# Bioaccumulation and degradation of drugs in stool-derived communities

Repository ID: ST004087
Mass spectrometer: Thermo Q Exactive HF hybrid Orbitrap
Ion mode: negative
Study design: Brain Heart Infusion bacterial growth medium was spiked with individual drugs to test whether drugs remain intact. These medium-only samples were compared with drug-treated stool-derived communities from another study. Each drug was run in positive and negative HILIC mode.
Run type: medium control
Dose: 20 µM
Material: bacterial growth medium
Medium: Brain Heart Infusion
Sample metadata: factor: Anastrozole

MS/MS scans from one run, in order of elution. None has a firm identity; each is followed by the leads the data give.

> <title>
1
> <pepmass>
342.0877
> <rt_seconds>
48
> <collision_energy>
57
87.0497	7.24
107.0353	13.35
129.1024	13.01 [C6H13N2O-]
134.0465	100.00 [C5H4N5-]
162.0148	7.41 [C3H4N3O5-]
Interpretation: Ion formula probably C12H16N5O5S-. (p = 0.84)

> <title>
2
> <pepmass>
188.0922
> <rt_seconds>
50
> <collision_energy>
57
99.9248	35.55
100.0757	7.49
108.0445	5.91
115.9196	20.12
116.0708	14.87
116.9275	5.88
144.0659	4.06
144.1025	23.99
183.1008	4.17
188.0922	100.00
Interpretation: Ion C8H14NO4-, likely [M-H]- of C8H15NO4; structure open.

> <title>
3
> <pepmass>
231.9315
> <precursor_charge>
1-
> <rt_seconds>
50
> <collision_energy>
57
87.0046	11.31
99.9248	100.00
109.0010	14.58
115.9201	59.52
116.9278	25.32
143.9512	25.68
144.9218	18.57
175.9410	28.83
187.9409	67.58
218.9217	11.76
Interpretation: Likely inorganic or metal-containing ion. (p = 0.80)

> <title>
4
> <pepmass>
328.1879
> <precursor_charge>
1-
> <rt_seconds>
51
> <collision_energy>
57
54.0820	3.62
82.8796	3.76
88.0395	4.36 [C3H6NO2-]
116.0710	29.22 [C5H10NO2-]
129.1027	39.67 [C6H13N2O-]
184.2342	3.66
271.1628	5.65 [C13H23N2O4- loss of C2H3NO]
328.1882	100.00 [C15H26N3O5- precursor]
Interpretation: Ion formula probably C15H26N3O5-. (p = 0.64)

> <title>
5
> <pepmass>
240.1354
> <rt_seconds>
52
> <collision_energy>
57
58.0289	6.29 [C2H4NO-]
124.0272	14.51
145.0187	6.85
155.0828	7.20 [C7H11N2O2- loss of C4H7NO]
159.0322	8.91
160.0398	51.46
169.0982	32.84 [C8H13N2O2- loss of C3H5NO]
181.0974	29.79 [C9H13N2O2- loss of C2H5NO]
222.1251	39.62 [C11H16N3O2- loss of H2O]
240.1351	100.00 [C11H18N3O3- precursor]
Interpretation: Composition C11H18N3O3-; not identified further. (p = 0.91)

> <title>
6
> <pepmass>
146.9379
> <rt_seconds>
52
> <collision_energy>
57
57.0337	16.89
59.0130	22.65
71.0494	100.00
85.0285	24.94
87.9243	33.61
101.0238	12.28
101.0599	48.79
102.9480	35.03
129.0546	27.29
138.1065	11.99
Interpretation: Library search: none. No formula scored well. Neutral losses: CO2 to 102.9480. The spectrum may be mixed.

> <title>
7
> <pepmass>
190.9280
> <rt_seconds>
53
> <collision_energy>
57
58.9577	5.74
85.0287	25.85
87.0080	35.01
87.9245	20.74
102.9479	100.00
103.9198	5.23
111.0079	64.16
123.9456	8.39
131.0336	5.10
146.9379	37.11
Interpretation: Likely inorganic or metal-containing ion. (p = 0.80) The spectrum may be mixed.

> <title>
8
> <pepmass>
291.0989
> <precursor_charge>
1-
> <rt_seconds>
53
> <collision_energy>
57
88.0394	25.39 [C3H6NO2-]
116.0495	12.57 [C8H6N-]
130.0656	5.97 [C9H8N-]
131.0368	17.72
132.0450	7.20 [C8H6NO-]
132.0811	7.95 [C9H10N-]
175.0871	5.33 [C10H11N2O-]
203.1187	38.01 [C12H15N2O- loss of C2O4]
247.1088	58.01 [C13H15N2O3- loss of CO2]
291.0986	100.00 [C14H15N2O5- precursor]
Interpretation: Ion formula probably C14H15N2O5-. (p = 0.56)

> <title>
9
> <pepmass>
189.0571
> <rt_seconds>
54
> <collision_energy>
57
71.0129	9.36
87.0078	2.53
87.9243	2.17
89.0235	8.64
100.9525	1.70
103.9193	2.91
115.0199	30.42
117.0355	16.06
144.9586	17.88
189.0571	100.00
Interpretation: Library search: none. No formula scored well.

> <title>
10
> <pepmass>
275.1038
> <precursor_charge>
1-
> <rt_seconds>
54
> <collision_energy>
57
104.9480	9.75
111.0194	10.09 [C4H3N2O2-]
124.0269	18.48
168.0497	8.52
231.1133	15.21 [C13H15N2O2- loss of CO2]
245.8525	8.61
275.1036	100.00 [C14H15N2O4- precursor]
Interpretation: Ion formula probably C14H15N2O4-. A better scan would help confirm this. (p = 0.76)

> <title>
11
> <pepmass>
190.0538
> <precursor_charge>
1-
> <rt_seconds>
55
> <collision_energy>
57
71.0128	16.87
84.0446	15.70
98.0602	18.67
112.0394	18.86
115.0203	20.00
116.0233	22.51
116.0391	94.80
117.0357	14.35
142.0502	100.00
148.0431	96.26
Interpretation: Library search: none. No formula scored well. Neutral losses: C2H2O to 148.0431, CH4S to 142.0502, C2H5NO2 to 115.0203.

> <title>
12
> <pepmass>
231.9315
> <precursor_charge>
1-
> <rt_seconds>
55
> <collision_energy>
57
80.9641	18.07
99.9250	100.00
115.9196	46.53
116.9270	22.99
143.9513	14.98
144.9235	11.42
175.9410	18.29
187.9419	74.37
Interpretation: Likely inorganic or metal-containing ion. (p = 0.80)

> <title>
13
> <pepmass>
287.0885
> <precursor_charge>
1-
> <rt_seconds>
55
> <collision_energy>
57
55.0047	9.30
79.8876	10.13
87.0076	20.07 [C3H3O3-]
166.1654	11.81
230.2915	13.48
241.0828	100.00 [C10H13N2O5- loss of CH2O2]
243.0965	13.10 [C10H15N2O5- loss of CO2]
Interpretation: Composition C11H15N2O7-; not identified further. Likely class: Pyrimidine nucleosides. A better scan would help confirm this. (p = 0.96)

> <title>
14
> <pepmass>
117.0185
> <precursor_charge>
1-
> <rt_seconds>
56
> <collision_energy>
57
73.0286	100.00 [C3H5O2- loss of CO2]
99.0079	9.27 [C4H3O3- loss of H2O]
117.0185	17.14 [C4H5O4- precursor]
Interpretation: [M-H]- of C4H6O4, probably Succinic acid, O=C(O)CCC(=O)O. (p = 0.72).
Chance of each structure for C4H6O4 [M-H]-: Succinic acid, O=C(O)CCC(=O)O 0.72; other 0.28

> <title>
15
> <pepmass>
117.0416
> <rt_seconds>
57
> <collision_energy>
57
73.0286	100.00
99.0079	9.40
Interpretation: Likely multiply charged ion. Another ion of the same compound would help confirm this. (p = 0.90) The spectrum may be mixed.
